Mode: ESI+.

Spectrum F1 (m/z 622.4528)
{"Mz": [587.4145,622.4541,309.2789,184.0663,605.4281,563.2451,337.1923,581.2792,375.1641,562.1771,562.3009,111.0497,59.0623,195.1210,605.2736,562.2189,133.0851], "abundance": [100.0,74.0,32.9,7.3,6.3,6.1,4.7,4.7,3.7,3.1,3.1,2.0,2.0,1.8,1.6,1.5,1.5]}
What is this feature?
Formula candidates: C32H64NO10+ (56% of fragment height). tR 132 s.

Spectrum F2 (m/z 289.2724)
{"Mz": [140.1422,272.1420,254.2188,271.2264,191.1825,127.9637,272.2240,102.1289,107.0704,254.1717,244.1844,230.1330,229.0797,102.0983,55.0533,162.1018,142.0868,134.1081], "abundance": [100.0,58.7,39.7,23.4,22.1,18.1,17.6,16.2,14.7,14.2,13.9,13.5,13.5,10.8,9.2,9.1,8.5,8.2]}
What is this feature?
Best ion formula, uncertain: C17H37O3+. Another ion of the same compound would help confirm this. tR 137 s.

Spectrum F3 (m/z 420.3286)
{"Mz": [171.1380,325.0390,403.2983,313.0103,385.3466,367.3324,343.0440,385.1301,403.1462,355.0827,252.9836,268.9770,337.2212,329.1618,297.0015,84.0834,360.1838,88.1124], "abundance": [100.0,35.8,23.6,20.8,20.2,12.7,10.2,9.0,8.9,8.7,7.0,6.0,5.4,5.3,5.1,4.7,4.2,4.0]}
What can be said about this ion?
[M+NH4]+ of C22H42O6; probably Triethylene glycol bis(2-ethylhexanoate), CCCCC(CC)C(=O)OCCOCCOCCOC(=O)C(CC)CCCC or a near isomer. tR 138 s.

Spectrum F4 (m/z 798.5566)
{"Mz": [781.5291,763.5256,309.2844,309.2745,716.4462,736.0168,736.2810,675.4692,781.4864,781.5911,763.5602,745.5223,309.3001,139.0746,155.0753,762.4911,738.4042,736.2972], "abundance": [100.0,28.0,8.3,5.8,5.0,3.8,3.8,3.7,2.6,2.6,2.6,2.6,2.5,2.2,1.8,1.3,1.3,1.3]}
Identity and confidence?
Neutral losses: NH3 to 781.5291, H2O + NH3 to 763.5256. tR 138 s.

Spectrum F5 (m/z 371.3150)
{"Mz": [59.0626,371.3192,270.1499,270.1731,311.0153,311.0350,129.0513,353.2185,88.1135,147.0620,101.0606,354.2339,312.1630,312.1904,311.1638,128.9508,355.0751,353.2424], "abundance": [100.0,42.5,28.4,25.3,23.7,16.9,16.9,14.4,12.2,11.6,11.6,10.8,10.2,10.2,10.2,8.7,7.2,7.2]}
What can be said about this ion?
Small ions: 101.0606 C5H9O2+. tR 140 s.

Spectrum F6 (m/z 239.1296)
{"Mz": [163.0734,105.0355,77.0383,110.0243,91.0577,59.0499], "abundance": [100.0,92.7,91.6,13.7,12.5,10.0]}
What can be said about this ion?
Small ions: 59.0499 C3H7O+. tR 145 s.

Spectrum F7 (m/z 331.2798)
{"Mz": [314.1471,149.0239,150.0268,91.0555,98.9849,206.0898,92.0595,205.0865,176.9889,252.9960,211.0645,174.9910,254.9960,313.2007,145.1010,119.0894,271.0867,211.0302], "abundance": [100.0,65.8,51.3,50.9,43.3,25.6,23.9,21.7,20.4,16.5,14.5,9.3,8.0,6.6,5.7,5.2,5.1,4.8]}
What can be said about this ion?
The ion is C19H39O4+. tR 164 s.

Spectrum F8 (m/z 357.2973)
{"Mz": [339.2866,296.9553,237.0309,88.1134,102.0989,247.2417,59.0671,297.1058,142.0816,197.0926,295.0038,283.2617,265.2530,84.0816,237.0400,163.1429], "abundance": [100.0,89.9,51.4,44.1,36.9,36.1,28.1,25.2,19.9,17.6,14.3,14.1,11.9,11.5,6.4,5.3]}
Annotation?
Neutral losses: H2O to 339.2866. Small ions: 88.1134 C5H14N+, 84.0816 C5H10N+. tR 165 s.

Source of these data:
Sample origin: Homo sapiens
Time: 7 days
Dose: 1 uM
Method: positive ion mode
Material: white adipose tissue
Project: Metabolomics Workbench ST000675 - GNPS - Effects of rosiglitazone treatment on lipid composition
